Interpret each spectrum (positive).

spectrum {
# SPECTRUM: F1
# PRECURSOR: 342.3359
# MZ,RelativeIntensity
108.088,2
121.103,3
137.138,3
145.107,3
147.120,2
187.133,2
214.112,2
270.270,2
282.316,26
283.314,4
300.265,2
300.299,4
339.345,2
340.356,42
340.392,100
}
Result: Ion C21H44NO2+, likely [M+H]+ of C21H43NO2; structure open. Much of the strong signal is not assigned to this ion. Elutes at 542 s.

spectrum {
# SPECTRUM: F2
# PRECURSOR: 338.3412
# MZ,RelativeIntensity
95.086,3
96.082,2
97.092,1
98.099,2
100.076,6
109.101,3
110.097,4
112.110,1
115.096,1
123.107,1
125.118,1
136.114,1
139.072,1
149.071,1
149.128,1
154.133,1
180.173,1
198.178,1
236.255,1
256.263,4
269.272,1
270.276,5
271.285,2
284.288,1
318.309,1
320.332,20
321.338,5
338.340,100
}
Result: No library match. Ranked ion formulas (unconfirmed): C22H44NO+, score 0.96. If right, neutral C22H43NO, [M+H]+. Losses from the precursor: H2O to 320.332. Small ions: 110.097 C7H12N+, 109.101 C8H13+, 100.076 C5H10NO+. Elutes at 543 s.

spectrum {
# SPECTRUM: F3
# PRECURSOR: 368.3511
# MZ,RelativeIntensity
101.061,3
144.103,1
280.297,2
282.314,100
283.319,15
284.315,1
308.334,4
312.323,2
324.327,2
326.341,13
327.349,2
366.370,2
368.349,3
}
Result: Composition C23H46NO2+; not identified further. This scan alone may not settle the call. Elutes at 543 s.

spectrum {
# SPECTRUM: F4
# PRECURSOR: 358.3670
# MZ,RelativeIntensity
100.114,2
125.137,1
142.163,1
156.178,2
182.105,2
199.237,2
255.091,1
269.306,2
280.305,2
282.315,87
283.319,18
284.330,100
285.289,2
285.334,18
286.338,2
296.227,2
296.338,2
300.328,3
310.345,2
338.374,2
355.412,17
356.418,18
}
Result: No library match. Ranked ion formulas (unconfirmed): C22H48NO2+, score 0.50. Elutes at 546 s.

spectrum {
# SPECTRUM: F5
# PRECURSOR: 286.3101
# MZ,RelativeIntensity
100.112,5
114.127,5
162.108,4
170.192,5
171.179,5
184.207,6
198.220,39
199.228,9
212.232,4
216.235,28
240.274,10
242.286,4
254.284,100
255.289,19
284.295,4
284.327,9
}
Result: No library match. No confident formula. Losses from the precursor: CH4O to 254.284. Small ions: 100.112 C6H14N+. Elutes at 548 s.

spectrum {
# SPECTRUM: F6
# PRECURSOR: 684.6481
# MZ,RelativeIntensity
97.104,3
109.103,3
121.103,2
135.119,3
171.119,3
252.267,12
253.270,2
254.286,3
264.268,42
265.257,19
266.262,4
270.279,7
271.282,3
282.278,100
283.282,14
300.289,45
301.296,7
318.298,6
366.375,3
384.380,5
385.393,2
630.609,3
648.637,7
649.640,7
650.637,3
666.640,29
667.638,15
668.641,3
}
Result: Best ion formula, uncertain: C42H86NO5+. This spectrum alone may not be enough to confirm it. (p = 0.53). Elutes at 553 s.

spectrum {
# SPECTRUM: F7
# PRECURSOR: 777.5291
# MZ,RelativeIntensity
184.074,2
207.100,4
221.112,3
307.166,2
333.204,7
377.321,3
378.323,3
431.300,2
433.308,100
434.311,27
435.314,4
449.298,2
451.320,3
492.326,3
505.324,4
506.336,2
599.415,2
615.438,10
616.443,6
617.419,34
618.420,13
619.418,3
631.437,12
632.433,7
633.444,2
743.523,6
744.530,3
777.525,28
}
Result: Best ion formula, uncertain: C43H78KO9+. This ion alone may not settle the call. (p = 0.68). Elutes at 558 s.

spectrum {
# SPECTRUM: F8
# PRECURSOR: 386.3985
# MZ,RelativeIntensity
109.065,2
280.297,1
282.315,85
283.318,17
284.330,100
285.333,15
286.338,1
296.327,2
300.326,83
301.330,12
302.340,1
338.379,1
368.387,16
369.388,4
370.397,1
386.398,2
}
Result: Best ion formula, uncertain: C24H52NO2+. This ion alone may not settle the call. (p = 0.61). Elutes at 561 s.

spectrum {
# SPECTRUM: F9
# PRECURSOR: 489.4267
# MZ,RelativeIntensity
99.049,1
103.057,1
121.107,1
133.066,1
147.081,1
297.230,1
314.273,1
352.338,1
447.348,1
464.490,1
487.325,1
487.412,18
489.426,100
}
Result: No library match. Ranked ion formulas (unconfirmed): C27H57N2O5+, score 0.13. Elutes at 561 s.

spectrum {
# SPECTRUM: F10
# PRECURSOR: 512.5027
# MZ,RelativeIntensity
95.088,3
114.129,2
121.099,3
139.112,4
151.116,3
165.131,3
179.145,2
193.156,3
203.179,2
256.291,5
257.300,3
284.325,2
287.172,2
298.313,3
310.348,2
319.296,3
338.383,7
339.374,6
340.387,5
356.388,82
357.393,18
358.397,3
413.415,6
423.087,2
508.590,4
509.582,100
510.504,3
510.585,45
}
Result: Best ion formula, uncertain: C32H66NO3+. Much of the strong signal is not assigned to this ion. Elutes at 562 s.

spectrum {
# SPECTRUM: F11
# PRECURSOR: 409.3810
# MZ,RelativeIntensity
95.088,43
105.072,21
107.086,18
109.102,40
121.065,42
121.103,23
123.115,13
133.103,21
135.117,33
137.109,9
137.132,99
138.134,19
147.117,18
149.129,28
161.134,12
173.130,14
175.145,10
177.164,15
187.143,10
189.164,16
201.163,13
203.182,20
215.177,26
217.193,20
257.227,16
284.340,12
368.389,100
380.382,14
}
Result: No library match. No confident formula. Small ions: 137.132 C10H17+, 121.065 C8H9O+, 109.102 C8H13+. Elutes at 565 s.

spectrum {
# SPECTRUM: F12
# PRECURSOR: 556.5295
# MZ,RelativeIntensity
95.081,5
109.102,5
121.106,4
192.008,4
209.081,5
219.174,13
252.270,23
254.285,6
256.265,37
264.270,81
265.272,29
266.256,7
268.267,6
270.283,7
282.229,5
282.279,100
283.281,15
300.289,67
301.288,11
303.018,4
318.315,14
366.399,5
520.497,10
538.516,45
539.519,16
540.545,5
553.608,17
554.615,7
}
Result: Likely the lipid Cer 34:0;O3 (C34H69NO4, [M+H]+). (p = 0.75). Elutes at 570 s.

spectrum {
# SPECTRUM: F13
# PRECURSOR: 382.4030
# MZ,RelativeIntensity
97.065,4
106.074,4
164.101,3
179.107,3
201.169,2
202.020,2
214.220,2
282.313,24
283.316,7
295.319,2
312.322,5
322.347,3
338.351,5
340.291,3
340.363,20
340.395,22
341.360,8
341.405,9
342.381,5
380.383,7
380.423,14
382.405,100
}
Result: Best ion formula, uncertain: C25H52NO+. This scan alone may not settle the call. Elutes at 570 s.

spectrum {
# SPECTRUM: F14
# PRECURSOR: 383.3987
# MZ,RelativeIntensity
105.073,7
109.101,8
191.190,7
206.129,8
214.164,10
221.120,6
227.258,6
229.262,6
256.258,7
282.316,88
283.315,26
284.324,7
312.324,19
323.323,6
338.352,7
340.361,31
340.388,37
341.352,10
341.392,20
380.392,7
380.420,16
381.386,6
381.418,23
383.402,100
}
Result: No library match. No confident formula. Losses from the precursor: C3H6 to 341.352. Small ions: 109.101 C8H13+. Elutes at 571 s.

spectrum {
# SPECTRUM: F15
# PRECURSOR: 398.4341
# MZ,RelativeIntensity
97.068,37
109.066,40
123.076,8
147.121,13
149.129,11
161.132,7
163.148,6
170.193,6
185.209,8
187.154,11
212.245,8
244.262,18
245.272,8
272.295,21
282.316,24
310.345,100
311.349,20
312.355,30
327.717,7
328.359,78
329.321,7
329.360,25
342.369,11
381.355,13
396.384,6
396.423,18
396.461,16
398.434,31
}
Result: Best ion formula, uncertain: C26H56NO+. Elutes at 572 s.

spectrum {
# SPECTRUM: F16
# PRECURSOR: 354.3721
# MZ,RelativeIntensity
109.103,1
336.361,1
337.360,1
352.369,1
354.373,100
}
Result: Composition C23H48NO+; not identified further. Elutes at 573 s.

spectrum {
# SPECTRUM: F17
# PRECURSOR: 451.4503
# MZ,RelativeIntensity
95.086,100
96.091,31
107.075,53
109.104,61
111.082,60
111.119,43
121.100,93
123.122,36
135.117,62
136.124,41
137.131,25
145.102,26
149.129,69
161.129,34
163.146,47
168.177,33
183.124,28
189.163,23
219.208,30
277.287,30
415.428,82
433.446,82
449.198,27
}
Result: Main product ions: 135.117 C10H15+, 95.086 C7H11+. Tentatively the lipid FA 30:1 (C30H58O2, [M+H]+). Elutes at 575 s.

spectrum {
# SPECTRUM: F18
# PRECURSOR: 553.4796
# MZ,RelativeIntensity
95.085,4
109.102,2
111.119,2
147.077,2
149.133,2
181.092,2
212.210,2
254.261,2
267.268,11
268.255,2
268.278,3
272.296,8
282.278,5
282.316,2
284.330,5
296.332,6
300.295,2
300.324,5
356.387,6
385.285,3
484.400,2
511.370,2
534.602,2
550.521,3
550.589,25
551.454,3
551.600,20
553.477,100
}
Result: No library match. No confident formula. Small ions: 149.133 C11H17+, 109.102 C8H13+, 95.085 C7H11+. Elutes at 579 s.

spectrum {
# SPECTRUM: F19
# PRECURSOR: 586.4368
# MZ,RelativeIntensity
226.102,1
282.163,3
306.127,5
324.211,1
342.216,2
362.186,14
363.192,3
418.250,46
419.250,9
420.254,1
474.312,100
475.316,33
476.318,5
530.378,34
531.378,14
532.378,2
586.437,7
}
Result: Ion C36H61NO3P+, likely [M+H]+ of C36H60NO3P; structure open. (p = 0.83). Elutes at 581 s.
Ranked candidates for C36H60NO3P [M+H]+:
CCCCN(CCCC)P(=O)(Oc1ccc(C(C)(C)C)cc1C(C)(C)C)Oc1ccc(C(C)(C)C)cc1C(C)(C)C (in silico) (0.11)
CC(C)(C)c1cc(C(C)(C)C)c(OP(N)(=O)Oc2c(C(C)(C)C)cc(C(C)(C)C)cc2C(C)(C)C)c(C(C)(C)C)c1 (in silico) (0.03)
other (0.86)

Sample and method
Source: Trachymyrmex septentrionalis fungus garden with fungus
MS platform: maXis
Run details: material: fungus garden; strain: JKS1884; method: C18 reverse phase, ESI positive, maXis Q-TOF; extract: dichloromethane-methanol 2:1
Data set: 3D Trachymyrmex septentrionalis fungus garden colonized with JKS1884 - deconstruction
